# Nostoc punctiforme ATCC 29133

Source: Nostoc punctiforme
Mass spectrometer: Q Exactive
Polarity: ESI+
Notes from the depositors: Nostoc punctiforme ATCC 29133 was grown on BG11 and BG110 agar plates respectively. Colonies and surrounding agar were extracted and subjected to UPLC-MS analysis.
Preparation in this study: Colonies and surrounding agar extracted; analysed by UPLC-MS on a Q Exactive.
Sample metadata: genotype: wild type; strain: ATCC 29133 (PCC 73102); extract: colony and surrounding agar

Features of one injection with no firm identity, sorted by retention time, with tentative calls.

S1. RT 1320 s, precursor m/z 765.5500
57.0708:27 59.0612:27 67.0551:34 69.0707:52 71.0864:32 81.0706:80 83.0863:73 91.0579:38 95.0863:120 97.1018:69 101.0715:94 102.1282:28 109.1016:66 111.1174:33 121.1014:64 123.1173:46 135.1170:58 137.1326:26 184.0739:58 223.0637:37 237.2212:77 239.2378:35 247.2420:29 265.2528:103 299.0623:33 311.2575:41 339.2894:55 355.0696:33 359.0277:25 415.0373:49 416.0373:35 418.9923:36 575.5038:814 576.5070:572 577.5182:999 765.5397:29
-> Tentative composition C40H79NO10P+. The selected precursor is its M+1 isotope peak. Confidence 0.82.

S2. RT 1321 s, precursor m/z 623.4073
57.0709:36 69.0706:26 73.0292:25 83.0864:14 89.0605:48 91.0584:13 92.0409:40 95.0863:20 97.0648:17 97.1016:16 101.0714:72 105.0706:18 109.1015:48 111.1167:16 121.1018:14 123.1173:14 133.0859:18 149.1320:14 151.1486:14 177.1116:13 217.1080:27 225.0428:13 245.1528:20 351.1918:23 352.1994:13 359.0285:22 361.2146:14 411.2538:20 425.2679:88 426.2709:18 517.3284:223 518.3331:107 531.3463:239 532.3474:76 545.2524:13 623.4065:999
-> Composition C40H56NaO4+; not identified further. This scan alone may not settle the call.

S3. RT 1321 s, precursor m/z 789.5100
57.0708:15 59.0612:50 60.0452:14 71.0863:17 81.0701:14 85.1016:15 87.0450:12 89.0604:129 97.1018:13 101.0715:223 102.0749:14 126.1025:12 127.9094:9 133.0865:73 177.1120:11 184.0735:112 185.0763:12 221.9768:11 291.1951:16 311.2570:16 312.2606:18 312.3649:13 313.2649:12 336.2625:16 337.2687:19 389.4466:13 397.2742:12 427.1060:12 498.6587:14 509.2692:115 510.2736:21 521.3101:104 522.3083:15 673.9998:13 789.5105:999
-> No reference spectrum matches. No formula scored well. By mass alone: 126.1025 C6H12N3+, 101.0715 C4H9N2O+, 97.1018 C7H13+, 89.0604 C4H9O2+, 87.0450 C4H7O2+, 85.1016 C6H13+, 81.0701 C6H9+, 71.0863 C5H11+, 60.0452 C2H6NO+, 59.0612 C2H7N2+, 57.0708 C4H9+.

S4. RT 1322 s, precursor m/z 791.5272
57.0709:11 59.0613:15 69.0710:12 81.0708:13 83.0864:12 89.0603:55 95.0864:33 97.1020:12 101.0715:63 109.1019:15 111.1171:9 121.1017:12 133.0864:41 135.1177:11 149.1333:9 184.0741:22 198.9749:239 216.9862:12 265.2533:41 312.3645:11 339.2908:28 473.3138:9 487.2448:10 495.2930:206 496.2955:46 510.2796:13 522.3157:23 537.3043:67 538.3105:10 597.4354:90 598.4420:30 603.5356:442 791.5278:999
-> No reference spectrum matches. No formula scored well. By mass alone: 101.0715 C4H9N2O+, 95.0864 C7H11+, 89.0603 C4H9O2+.

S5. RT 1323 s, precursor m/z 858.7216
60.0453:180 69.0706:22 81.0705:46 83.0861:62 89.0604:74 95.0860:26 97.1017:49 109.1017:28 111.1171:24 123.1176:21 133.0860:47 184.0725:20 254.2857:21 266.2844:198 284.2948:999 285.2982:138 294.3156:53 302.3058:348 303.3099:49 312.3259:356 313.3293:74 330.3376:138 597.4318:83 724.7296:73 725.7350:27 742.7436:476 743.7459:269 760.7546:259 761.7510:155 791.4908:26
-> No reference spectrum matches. No formula scored well. By mass alone: 89.0604 C4H9O2+, 83.0861 C6H11+, 60.0453 C2H6NO+.

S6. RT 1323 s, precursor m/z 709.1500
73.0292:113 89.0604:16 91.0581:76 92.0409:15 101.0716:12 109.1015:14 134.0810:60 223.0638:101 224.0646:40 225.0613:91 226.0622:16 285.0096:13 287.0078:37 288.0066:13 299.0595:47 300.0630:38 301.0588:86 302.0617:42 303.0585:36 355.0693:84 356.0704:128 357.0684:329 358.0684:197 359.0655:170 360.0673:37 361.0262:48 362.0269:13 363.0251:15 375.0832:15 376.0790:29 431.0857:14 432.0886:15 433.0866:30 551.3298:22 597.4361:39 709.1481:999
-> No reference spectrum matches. Tentative formulas, best first: C24H37O22S+ (89% of fragment height). By mass alone: 134.0810 C5H12NO3+, 89.0604 C4H9O2+, 73.0292 C3H5O2+.

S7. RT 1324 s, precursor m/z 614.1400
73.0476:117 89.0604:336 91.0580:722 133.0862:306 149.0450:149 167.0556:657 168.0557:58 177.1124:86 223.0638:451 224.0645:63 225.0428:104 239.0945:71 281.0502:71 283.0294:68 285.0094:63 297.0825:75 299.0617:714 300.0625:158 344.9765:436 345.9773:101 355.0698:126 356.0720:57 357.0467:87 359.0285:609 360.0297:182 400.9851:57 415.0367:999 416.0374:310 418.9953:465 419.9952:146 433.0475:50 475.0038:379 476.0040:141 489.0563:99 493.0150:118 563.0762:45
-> Reads as siloxane background ion. Confidence 0.95.

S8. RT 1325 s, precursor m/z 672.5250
87.0447:70[C4H7O2+] 89.0604:999[C4H9O2+] 90.0638:32 91.0581:52 96.9225:25 101.0714:21 107.0708:45[C4H11O3+] 131.0708:37 133.0862:925[C6H13O3+] 134.0899:49 175.0965:24 177.1123:305[C8H17O4+] 214.2531:52[C14H32N+] 221.1376:40 223.0637:21 239.1497:21 299.0621:46 300.0630:32 331.0921:48 355.0717:46 356.0717:34 357.0680:38 358.0688:26 361.1035:37 415.0383:21 459.2808:39
-> C34H74NO11+; most likely C34H70O11 as [M+NH4]+. No structure assigned. Confidence 0.89.
Candidates for C34H70O11 [M+NH4]+, with the chance of each: CCCCCCCCCCCCCCOCCOCCOCCOCCOCCOCCOCCOCCOCCOCCO (28%); CCCCCCCCCCCCC(C)OCCOCCOCCOCCOCCOCCOCCOCCOCCOCCO (in silico) (5%); other (67%)

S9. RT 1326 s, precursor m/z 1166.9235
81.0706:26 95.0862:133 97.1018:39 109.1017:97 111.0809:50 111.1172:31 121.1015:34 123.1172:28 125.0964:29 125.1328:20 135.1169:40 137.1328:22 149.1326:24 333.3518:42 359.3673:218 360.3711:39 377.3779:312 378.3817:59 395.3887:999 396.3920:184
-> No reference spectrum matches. No formula scored well. By mass alone: 109.1017 C8H13+, 95.0862 C7H11+.

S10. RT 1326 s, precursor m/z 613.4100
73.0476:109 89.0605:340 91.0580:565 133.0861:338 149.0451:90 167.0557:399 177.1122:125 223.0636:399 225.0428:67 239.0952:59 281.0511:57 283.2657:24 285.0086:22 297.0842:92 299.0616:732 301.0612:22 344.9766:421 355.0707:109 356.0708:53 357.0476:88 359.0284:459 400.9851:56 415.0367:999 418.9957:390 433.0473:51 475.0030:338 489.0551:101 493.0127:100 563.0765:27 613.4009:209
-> Reads as siloxane background ion. Confidence 0.95.

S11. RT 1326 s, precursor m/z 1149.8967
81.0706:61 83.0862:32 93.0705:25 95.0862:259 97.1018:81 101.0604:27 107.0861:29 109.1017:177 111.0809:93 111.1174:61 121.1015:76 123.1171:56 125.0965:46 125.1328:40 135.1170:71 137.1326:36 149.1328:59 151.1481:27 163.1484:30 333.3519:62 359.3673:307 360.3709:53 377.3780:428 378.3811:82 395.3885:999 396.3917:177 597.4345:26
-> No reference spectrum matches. No formula scored well. By mass alone: 149.1328 C11H17+, 135.1170 C10H15+, 123.1171 C9H15+, 121.1015 C9H13+, 111.1174 C8H15+, 111.0809 C7H11O+, 109.1017 C8H13+, 97.1018 C7H13+, 95.0862 C7H11+, 81.0706 C6H9+.

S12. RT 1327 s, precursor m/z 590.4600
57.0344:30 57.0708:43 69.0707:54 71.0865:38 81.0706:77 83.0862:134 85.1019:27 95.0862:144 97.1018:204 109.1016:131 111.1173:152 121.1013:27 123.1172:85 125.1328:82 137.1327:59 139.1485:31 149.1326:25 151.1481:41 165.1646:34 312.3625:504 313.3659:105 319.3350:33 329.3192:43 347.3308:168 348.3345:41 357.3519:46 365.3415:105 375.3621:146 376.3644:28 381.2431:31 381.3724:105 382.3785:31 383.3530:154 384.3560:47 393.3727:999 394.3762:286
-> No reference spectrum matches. Tentative formulas, best first: C39H60NO3+ (82% of fragment height). By mass alone: 137.1327 C10H17+, 125.1328 C9H17+, 123.1172 C9H15+, 111.1173 C8H15+, 109.1016 C8H13+, 97.1018 C7H13+, 95.0862 C7H11+, 83.0862 C6H11+, 81.0706 C6H9+, 69.0707 C5H9+.

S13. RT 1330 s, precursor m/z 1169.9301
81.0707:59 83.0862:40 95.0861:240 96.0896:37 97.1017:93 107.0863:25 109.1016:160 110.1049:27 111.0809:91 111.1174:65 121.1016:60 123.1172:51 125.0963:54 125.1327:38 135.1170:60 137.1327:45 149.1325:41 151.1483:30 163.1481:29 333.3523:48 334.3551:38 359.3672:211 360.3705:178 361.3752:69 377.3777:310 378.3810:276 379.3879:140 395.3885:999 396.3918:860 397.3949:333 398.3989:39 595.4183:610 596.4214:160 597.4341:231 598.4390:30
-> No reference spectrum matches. No formula scored well. By mass alone: 135.1170 C10H15+, 123.1172 C9H15+, 121.1016 C9H13+, 111.1174 C8H15+, 111.0809 C7H11O+, 109.1016 C8H13+, 97.1017 C7H13+, 95.0861 C7H11+, 81.0707 C6H9+.

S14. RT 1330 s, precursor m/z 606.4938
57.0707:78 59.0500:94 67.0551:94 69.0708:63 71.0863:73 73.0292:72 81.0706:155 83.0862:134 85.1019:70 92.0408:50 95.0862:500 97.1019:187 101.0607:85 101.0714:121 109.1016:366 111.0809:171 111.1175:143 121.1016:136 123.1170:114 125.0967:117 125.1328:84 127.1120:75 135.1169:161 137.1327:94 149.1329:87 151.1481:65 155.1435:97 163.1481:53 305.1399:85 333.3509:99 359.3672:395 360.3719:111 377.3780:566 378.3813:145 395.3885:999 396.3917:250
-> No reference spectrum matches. No formula scored well. By mass alone: 163.1481 C12H19+, 151.1481 C11H19+, 149.1329 C11H17+, 137.1327 C10H17+, 135.1169 C10H15+, 125.1328 C9H17+, 125.0967 C8H13O+, 123.1170 C9H15+, 121.1016 C9H13+, 111.1175 C8H15+, 111.0809 C7H11O+, 109.1016 C8H13+, 101.0714 C4H9N2O+, 101.0607 C5H9O2+, 97.1019 C7H13+, 95.0862 C7H11+, 85.1019 C6H13+, 83.0862 C6H11+, 81.0706 C6H9+, 73.0292 C3H5O2+, 71.0863 C5H11+, 69.0708 C5H9+, 67.0551 C5H7+, 59.0500 C3H7O+, 57.0707 C4H9+.

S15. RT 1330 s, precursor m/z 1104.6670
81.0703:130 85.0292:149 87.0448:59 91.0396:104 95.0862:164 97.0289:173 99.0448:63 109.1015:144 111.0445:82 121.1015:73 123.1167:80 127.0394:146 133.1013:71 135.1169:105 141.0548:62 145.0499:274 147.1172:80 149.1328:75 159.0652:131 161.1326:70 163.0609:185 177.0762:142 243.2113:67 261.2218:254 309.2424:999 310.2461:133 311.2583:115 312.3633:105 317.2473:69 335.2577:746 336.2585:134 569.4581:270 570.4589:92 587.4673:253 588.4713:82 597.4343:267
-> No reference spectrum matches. No formula scored well. By mass alone: 161.1326 C12H17+, 149.1328 C11H17+, 147.1172 C11H15+, 135.1169 C10H15+, 133.1013 C10H13+, 123.1167 C9H15+, 121.1015 C9H13+, 109.1015 C8H13+, 99.0448 C5H7O2+, 97.0289 C5H5O2+, 95.0862 C7H11+, 91.0396 C3H7O3+, 87.0448 C4H7O2+, 85.0292 C4H5O2+, 81.0703 C6H9+.

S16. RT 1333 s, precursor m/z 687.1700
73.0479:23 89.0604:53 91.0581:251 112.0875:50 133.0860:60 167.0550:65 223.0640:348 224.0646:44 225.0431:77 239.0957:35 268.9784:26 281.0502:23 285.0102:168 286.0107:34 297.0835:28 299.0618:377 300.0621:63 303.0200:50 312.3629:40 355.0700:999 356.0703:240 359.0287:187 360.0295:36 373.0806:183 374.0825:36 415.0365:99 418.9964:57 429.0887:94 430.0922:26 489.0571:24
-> Reads as siloxane background ion. Confidence 0.95.
